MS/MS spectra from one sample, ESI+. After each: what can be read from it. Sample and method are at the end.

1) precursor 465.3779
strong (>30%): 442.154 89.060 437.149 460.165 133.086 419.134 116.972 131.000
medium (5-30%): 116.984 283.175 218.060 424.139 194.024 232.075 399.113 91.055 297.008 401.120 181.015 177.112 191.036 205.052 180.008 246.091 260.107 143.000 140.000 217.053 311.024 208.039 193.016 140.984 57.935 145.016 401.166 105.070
Ion formula probably C25H53O7+. Some main peaks are unassigned, so the spectrum may be mixed. RT = 353 s

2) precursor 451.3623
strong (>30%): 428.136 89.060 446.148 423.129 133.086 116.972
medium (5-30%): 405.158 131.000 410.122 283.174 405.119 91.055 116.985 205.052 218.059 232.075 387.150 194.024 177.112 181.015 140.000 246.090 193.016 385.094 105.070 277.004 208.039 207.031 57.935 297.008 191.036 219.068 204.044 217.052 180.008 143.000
C24H51O7+; most likely C24H50O7 as [M+H]+. No structure assigned. Some main peaks are unassigned, so the spectrum may be mixed. RT = 355 s

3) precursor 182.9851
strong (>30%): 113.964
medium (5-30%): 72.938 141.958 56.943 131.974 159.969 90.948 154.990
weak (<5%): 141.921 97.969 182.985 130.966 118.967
Likely inorganic or metal-containing ion. Estimated probability 0.80. RT = 354 s

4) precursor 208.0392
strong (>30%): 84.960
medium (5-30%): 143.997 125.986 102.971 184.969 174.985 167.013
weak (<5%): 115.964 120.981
Likely inorganic or metal-containing ion. Estimated probability 0.80. RT = 355 s

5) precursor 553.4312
strong (>30%): 89.060 [C4H9O2+] 133.086
medium (5-30%): 177.112 371.229 [C16H35O9+] 87.044 [C4H7O2+]
weak (<5%): 130.086 327.201 221.138
C29H61O9+; most likely C29H60O9 as [M+H]+. No structure assigned. Estimated probability 0.82. RT = 356 s.
Candidates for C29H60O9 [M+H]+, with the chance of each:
CCCCCCCCCCCC(C)OCCOCCOCCOCCOCCOCCOCCOCCO 0.14
CCCCCCCCCCCCCOCCOCCOCCOCCOCCOCCOCCOCCO 0.11
something else 0.75

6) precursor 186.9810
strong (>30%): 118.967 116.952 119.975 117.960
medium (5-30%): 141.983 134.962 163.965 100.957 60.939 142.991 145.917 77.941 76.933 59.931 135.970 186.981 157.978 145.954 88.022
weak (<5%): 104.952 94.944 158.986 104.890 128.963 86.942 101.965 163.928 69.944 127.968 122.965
Likely inorganic or metal-containing ion. Estimated probability 0.80. RT = 353 s

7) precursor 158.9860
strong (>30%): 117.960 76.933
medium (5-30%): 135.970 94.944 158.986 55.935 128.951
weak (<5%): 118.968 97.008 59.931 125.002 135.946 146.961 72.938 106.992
Likely inorganic or metal-containing ion. Estimated probability 0.80. RT = 356 s

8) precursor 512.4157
strong (>30%): 89.060 [C4H9O2+] 133.086 327.201 [C14H31O8+]
medium (5-30%): 91.055 [C7H7+] 177.112 448.149 105.070 [C8H9+] 350.182 466.160 471.161 430.136 57.071 [C4H9+] 283.173
weak (<5%): 239.148 [C10H23O6+] 327.166 87.044 [C4H7O2+] 221.138 [C10H21O5+] 154.983 71.086 131.085 309.155
Ion formula probably C26H58NO8+. Another ion of the same compound would help confirm this. Estimated probability 0.88. RT = 355 s

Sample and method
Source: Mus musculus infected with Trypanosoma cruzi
Mass spectrometer: q-exactive plus
Treatment: Trypanosoma cruzi infection
Health: chronic Chagas disease
Material: left ventricle, outer wall
Study: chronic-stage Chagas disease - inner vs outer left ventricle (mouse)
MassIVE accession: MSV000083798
